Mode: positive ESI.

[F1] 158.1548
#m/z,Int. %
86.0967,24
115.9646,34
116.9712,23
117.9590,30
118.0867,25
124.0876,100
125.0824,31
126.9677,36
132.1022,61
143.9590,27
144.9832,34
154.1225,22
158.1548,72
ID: Fragments with one fitting formula: 86.0967 C5H12N+. No confident formula. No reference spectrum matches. tR 538 s.

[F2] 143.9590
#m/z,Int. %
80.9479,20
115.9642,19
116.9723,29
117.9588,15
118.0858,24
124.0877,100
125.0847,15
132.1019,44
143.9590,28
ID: Losses from the precursor: CO to 115.9642. No confident formula. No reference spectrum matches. tR 553 s.

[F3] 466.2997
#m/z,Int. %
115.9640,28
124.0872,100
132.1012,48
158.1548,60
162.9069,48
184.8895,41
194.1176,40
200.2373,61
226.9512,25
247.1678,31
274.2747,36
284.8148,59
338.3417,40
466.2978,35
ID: Ranked ion formulas (unconfirmed): C26H44NO4S+, score 0.20. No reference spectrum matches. tR 556 s.

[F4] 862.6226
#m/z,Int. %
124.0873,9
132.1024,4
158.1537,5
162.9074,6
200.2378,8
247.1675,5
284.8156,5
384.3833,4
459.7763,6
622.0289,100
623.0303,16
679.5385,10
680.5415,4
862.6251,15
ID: Composition C46H88NO13+; not identified further. This scan alone may not settle the call. Some main peaks are unassigned, so the spectrum may be mixed. tR 559 s.

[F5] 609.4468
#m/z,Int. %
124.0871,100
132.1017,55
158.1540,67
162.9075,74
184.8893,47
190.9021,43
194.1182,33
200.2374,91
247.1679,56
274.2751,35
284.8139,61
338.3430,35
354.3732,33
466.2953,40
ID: No confident formula. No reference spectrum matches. tR 562 s.

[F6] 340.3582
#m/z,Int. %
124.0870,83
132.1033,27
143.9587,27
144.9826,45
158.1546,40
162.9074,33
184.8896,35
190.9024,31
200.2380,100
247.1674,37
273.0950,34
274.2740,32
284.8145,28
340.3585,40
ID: Composition C22H46NO+; not identified further. This scan alone may not settle the call. Some main peaks are unassigned, so the spectrum may be mixed. tR 579 s.

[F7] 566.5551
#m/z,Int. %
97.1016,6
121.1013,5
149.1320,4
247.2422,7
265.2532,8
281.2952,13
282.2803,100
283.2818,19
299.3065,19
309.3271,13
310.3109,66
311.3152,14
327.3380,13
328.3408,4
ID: Fragments with one fitting formula: 97.1016 C7H13+. Ranked ion formulas (unconfirmed): C36H72NO3+, score 0.10. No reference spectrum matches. tR 581 s.

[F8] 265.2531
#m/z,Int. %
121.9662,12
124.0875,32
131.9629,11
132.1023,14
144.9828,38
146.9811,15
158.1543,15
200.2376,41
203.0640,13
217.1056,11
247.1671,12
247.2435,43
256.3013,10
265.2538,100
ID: Losses from the precursor: H2O to 247.2435. No confident formula. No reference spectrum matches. tR 623 s.

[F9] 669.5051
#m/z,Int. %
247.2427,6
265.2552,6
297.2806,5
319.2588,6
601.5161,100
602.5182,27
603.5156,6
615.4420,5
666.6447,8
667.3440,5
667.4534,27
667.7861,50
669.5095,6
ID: Likely inorganic or metal-containing ion. Estimated probability 0.80. tR 628 s.

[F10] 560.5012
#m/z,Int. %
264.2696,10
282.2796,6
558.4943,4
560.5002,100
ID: Likely the lipid Cer 34:1;O2 (C34H67NO3, [M+Na]+). This ion alone may not settle the call. Estimated probability 0.73. tR 635 s.

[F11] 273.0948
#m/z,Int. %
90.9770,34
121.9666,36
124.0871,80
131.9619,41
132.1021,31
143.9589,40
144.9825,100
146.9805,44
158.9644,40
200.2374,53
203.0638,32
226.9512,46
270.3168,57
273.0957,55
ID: No confident formula. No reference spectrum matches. tR 660 s.

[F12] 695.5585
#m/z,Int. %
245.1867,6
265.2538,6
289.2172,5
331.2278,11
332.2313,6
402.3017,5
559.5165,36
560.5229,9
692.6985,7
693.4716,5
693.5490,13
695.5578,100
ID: Ranked ion formulas (unconfirmed): C40H75N2O7+, score 0.08. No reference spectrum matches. tR 680 s.

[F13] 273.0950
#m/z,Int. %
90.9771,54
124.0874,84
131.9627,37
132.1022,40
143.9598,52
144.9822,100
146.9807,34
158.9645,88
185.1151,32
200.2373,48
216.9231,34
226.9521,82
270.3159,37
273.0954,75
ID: No confident formula. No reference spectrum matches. tR 689 s.

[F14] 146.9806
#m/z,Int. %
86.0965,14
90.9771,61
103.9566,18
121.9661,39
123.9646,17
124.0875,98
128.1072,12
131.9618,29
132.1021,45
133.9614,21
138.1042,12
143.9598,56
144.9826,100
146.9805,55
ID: Likely inorganic or metal-containing ion. Estimated probability 0.80. tR 706 s.

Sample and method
Organism or sample type: Homo sapiens
MS platform: maXis
Preparation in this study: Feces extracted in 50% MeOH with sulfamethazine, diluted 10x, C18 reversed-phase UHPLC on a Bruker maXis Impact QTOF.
Sample: treatment: no buffer; clinical group: HIV infection with opioid and methamphetamine addiction; extract: 50% methanol; method: C18 RP-UHPLC, Bruker maXis Impact; material: feces
Title: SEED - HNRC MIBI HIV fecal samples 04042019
